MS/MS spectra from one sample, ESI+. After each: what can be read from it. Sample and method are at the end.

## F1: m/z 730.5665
57.0339	6	C3H5O+
57.0705	67	C4H9+
59.0496	60	C3H7O+
69.0704	4	C5H9+
71.0860	100	C5H11+
83.0859	4
86.0971	4
89.0606	11	C4H9O2+
97.1021	4	C7H13+
113.1334	4	C8H17+
114.0665	4
117.0915	11	C6H13O2+
133.0856	4
184.0729	18	C9H12O4+•
Call: Likely formula C37H76O12 ([M+NH4]+, ion C37H80NO12+). Class: Organooxygen compounds.
Ranked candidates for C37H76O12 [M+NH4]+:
CCCCCCCCOCC(C)OCC(C)OCC(C)OCC(C)OCC(C)OCC(C)OCC(C)OCCOCCOCCOCCO (in silico) (13%)
other (87%)

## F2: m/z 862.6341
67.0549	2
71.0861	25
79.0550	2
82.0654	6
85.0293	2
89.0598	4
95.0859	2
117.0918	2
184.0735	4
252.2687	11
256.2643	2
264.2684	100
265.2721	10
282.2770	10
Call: Small ions: 82.0654 C5H8N+, 71.0861 C5H11+.

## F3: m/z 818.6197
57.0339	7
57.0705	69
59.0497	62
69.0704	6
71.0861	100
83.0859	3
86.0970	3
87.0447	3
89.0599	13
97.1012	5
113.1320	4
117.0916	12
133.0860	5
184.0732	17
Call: Small ions: 133.0860 C6H13O3+, 117.0916 C6H13O2+, 89.0599 C4H9O2+, 71.0861 C5H11+, 69.0704 C5H9+, 59.0497 C3H7O+, 57.0705 C4H9+, 57.0339 C3H5O+.

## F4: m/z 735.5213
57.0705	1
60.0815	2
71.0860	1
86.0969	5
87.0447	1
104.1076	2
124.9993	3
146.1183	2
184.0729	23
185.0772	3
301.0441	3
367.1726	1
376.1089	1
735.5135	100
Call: Small ions: 146.1183 C7H16NO2+, 104.1076 C5H14NO+, 87.0447 C4H7O2+, 86.0969 C5H12N+, 71.0860 C5H11+, 60.0815 C3H10N+.

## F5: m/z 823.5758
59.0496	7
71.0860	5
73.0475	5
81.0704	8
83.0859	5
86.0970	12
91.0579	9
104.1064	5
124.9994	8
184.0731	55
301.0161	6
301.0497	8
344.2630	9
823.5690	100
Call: Small ions: 104.1064 C5H14NO+, 86.0970 C5H12N+, 83.0859 C6H11+, 81.0704 C6H9+, 71.0860 C5H11+, 59.0496 C3H7O+.

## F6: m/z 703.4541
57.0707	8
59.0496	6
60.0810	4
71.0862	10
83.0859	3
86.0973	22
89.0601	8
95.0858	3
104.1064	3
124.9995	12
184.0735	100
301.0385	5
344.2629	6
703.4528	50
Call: Small ions: 89.0601 C4H9O2+, 86.0973 C5H12N+, 71.0862 C5H11+, 59.0496 C3H7O+.

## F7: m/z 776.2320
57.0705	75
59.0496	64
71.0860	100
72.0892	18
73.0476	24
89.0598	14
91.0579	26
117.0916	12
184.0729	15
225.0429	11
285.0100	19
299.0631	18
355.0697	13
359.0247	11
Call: Reads as siloxane background ion. This scan alone may not settle the call.

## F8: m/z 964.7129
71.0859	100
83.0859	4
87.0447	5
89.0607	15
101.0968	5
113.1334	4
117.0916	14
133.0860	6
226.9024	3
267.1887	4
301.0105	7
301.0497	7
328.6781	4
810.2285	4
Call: Small ions: 133.0860 C6H13O3+, 117.0916 C6H13O2+, 101.0968 C6H13O+, 71.0859 C5H11+.

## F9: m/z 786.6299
55.0549	2
57.0339	8	C3H5O+
57.0705	74	C4H9+
59.0496	82	C3H7O+
69.0703	4	C5H9+
71.0860	100	C5H11+
72.0890	3
83.0859	3
97.1020	4	C7H13+
101.0967	2
111.1171	2
113.1332	4
117.0914	14	C6H13O2+
184.0725	6
Call: Likely formula C41H84O12 ([M+NH4]+, ion C41H88NO12+). Class: Organooxygen compounds.
Ranked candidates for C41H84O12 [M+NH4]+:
CCCCCCCCOCC(C)OCC(C)OCC(C)OCC(C)OCC(C)OCC(C)OCC(C)OCC(C)OCC(C)OCC(C)OCC(C)O (in silico) (15%)
other (85%)

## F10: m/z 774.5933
55.0548	3
57.0340	6	C3H5O+
57.0705	80	C4H9+
59.0496	66	C3H7O+
69.0705	5	C5H9+
71.0860	100	C5H11+
72.0892	3
87.0447	3
89.0606	11	C4H9O2+
97.1020	4	C7H13+
113.1334	4	C8H17+
117.0914	13	C6H13O2+
133.0858	6	C6H13O3+
184.0728	9
Call: Tentative composition C39H84NO13+. This spectrum alone may not be enough to confirm it.

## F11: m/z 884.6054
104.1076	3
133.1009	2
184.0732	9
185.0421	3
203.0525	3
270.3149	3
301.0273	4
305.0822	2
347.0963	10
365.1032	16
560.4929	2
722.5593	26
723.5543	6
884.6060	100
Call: Small ions: 133.1009 C10H13+, 104.1076 C5H14NO+.

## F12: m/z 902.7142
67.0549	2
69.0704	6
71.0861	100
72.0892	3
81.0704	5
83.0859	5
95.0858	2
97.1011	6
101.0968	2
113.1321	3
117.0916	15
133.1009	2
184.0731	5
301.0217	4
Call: Small ions: 117.0916 C6H13O2+, 97.1011 C7H13+, 83.0859 C6H11+, 81.0704 C6H9+, 71.0861 C5H11+, 69.0704 C5H9+.

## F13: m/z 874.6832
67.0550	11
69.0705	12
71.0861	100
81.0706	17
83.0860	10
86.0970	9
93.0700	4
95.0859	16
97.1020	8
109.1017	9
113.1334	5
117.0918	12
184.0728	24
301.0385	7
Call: Small ions: 117.0918 C6H13O2+, 109.1017 C8H13+, 97.1020 C7H13+, 95.0859 C7H11+, 86.0970 C5H12N+, 83.0860 C6H11+, 81.0706 C6H9+, 71.0861 C5H11+, 69.0705 C5H9+, 67.0550 C5H7+.

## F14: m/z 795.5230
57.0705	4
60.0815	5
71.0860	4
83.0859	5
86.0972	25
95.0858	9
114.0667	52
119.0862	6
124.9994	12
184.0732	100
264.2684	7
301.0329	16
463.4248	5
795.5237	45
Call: Small ions: 119.0862 C9H11+, 95.0858 C7H11+, 86.0972 C5H12N+, 83.0859 C6H11+, 60.0815 C3H10N+.

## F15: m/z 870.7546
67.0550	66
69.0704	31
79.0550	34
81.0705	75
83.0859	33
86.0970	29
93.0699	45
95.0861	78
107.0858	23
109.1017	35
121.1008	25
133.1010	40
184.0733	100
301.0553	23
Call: Small ions: 133.1010 C10H13+, 121.1008 C9H13+, 109.1017 C8H13+, 107.0858 C8H11+, 95.0861 C7H11+, 93.0699 C7H9+, 86.0970 C5H12N+, 83.0859 C6H11+, 81.0705 C6H9+, 79.0550 C6H7+, 69.0704 C5H9+, 67.0550 C5H7+.

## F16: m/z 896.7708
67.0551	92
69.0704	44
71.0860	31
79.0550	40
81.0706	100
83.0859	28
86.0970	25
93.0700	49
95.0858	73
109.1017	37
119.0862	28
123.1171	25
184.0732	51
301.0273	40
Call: Small ions: 123.1171 C9H15+, 119.0862 C9H11+, 109.1017 C8H13+, 95.0858 C7H11+, 93.0700 C7H9+, 86.0970 C5H12N+, 83.0859 C6H11+, 81.0706 C6H9+, 79.0550 C6H7+, 71.0860 C5H11+, 69.0704 C5H9+.

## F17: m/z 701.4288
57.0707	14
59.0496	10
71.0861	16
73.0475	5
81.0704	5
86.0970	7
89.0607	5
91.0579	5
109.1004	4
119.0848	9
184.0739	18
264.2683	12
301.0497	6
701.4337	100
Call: Small ions: 86.0970 C5H12N+, 81.0704 C6H9+, 71.0861 C5H11+, 59.0496 C3H7O+, 57.0707 C4H9+.

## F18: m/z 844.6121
67.0549	4
69.0705	2
81.0705	3
82.0654	6	C5H8N+
85.0292	6	C4H5O2+
91.0396	3
95.0860	3
97.0284	3
184.0732	6
252.2691	11	C17H34N+
256.2652	3
264.2684	100	C18H34N+
265.2722	9
282.2769	9
Call: Probably Hex2Cer 34:1;O2, C46H87NO13, as [M+H-H2O]+.

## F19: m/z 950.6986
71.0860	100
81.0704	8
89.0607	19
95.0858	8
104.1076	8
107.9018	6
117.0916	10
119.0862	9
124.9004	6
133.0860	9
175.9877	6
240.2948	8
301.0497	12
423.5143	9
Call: Small ions: 133.0860 C6H13O3+, 119.0862 C9H11+, 117.0916 C6H13O2+, 104.1076 C5H14NO+, 95.0858 C7H11+, 81.0704 C6H9+, 71.0860 C5H11+.

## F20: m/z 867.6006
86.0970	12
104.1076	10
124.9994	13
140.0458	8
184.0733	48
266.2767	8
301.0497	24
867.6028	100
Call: Small ions: 104.1076 C5H14NO+, 86.0970 C5H12N+. Often a marker: 104.1076 (choline); isomers are possible.

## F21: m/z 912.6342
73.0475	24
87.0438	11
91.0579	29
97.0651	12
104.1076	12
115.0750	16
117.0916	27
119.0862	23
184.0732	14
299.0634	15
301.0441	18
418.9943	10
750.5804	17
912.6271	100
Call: Losses from the precursor: C6H10O5 to 750.5804. Small ions: 119.0862 C9H11+, 117.0916 C6H13O2+, 104.1076 C5H14NO+, 97.0651 C6H9O+, 87.0438 C4H7O2+. Often a marker: 104.1076 (choline); isomers are possible.

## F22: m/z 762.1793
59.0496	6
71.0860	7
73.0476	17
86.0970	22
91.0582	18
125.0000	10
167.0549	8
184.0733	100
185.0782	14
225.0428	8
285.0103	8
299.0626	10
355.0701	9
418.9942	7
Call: Small ions: 86.0970 C5H12N+, 71.0860 C5H11+, 59.0496 C3H7O+.

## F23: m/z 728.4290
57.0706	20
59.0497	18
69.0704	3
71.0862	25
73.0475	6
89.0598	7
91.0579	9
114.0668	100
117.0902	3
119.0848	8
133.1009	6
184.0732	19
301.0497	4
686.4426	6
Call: Small ions: 133.1009 C10H13+, 89.0598 C4H9O2+, 71.0862 C5H11+, 59.0497 C3H7O+, 57.0706 C4H9+.

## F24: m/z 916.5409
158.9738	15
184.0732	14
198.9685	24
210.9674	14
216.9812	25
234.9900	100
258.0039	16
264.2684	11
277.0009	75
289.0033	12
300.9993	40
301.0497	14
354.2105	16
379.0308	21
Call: No annotation.

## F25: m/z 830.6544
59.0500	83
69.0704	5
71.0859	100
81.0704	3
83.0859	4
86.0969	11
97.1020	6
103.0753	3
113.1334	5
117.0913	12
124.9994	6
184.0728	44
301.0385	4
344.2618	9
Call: Small ions: 117.0913 C6H13O2+, 97.1020 C7H13+, 86.0969 C5H12N+, 71.0859 C5H11+, 59.0500 C3H7O+.

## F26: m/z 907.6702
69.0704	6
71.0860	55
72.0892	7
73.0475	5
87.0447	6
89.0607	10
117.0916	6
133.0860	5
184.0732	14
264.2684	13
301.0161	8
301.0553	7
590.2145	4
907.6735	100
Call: Small ions: 133.0860 C6H13O3+, 117.0916 C6H13O2+, 87.0447 C4H7O2+, 71.0860 C5H11+, 69.0704 C5H9+.

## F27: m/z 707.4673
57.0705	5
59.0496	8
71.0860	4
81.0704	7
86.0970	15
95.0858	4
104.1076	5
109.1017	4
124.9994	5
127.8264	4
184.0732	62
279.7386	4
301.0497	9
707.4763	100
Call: Small ions: 109.1017 C8H13+, 104.1076 C5H14NO+, 95.0858 C7H11+, 86.0970 C5H12N+, 81.0704 C6H9+, 71.0860 C5H11+, 59.0496 C3H7O+, 57.0705 C4H9+.

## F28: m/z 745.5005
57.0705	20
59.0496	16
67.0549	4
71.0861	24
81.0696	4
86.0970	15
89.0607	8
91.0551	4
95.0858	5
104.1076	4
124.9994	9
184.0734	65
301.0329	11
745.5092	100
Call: Small ions: 104.1076 C5H14NO+, 95.0858 C7H11+, 91.0551 C7H7+, 86.0970 C5H12N+, 81.0696 C6H9+, 71.0861 C5H11+, 67.0549 C5H7+, 59.0496 C3H7O+, 57.0705 C4H9+.

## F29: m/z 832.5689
59.0500	63	C3H7O+
60.0530	5
60.0815	6	C3H10N+
71.0859	74	C5H11+
72.0892	6
73.0475	13
86.0969	25	C5H12N+
91.0581	11
117.0915	10	C6H13O2+
125.0008	13	C2H6O4P+
184.0729	100	C5H15NO4P+
285.0108	8
299.0633	8
355.0708	6
Call: Tentative composition C44H83NO11P+. Class: Glycerophospholipids.

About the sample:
Study organism: Rattus norvegicus
Acquired on: Thermo Q Exactive HF-X Orbitrap
Preparation in this study: Cells washed with PBS, quenched in methanol, extracted with methanol:water 4:1 by freeze-thaw, reconstituted in methanol:water 7:3. HSS T3 reversed-phase UPLC, Q Exactive HF-X, positive and negative ESI, full scan m/z 75-1000 with data-dependent MS2.
Method: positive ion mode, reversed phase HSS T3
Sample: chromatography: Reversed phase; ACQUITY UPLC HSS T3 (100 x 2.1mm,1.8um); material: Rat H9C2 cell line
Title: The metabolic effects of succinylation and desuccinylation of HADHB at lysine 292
